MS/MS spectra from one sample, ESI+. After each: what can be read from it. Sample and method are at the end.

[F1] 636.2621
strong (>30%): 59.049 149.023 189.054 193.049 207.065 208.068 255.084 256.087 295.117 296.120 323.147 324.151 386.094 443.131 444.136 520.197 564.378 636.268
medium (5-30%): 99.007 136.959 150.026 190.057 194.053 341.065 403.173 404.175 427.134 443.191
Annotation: Best ion formula, uncertain: C31H42NO13+. Another ion of the same compound would help confirm this. RT 929 s.
Peaks: 59.049 = C3H7O+; 99.007 = C4H3O3+; 149.023 = C8H5O3+; 189.054 = C11H9O3+; 193.049 = C10H9O4+; 207.065 = C11H11O4+; 295.117 = C15H19O6+; 323.147 = C17H23O6+; 324.151 = C24H20O+•; 341.065 = C18H13O7+; 403.173 = C22H27O7+; 404.175 = C14H30NO12+; 443.131 = C23H23O9+; 443.191 = C21H31O10+; 520.197 = C29H30NO8+; 636.268 = C31H42NO13+ precursor

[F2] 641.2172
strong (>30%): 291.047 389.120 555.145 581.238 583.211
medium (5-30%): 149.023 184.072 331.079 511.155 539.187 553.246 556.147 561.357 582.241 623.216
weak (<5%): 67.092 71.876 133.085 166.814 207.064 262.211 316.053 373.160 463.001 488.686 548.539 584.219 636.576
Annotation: C31H38NaO13+; most likely C31H38O13 as [M+Na]+. No structure assigned. RT 930 s.
Peaks: 133.085 = C6H13O3+; 149.023 = C8H5O3+; 291.047 = C12H12NaO7+; 331.079 = C17H15O7+; 373.160 = C19H26NaO6+; 389.120 = C18H22NaO8+; 511.155 = C25H28NaO10+; 539.187 = C27H32NaO10+; 555.145 = C26H28NaO12+; 583.211 = C29H36NaO11+

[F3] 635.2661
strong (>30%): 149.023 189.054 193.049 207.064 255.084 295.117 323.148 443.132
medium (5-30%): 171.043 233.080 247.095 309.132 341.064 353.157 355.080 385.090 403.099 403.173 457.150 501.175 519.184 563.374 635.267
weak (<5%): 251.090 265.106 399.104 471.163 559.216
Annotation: Best ion formula, uncertain: C30H44NaO13+. Another ion of the same compound would help confirm this. RT 928 s.
Peaks: 149.023 = C8H5O3+; 171.043 = C11H7O2+; 189.054 = C11H9O3+; 193.049 = C10H9O4+; 207.064 = C11H11O4+; 233.080 = C13H13O4+; 247.095 = C14H15O4+; 255.084 = C10H16NaO6+; 265.106 = C14H17O5+; 295.117 = C15H19O6+; 309.132 = C16H21O6+; 323.148 = C17H23O6+; 341.064 = C18H13O7+; 353.157 = C16H26NaO7+; 403.099 = C18H20NaO9+; 403.173 = C22H27O7+; 471.163 = C23H28NaO9+; 635.267 = C30H44NaO13+ precursor

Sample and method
Source given for the study: environmental samples
Instrument: LTQ Orbitrap Elite
Preparation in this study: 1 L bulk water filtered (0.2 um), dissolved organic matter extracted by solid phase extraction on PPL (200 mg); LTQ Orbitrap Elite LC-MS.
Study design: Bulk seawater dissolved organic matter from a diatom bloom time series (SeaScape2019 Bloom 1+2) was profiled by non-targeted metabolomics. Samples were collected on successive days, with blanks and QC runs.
Extract: solid phase extraction, PPL 200 mg
Material: bulk seawater dissolved organic matter
Study: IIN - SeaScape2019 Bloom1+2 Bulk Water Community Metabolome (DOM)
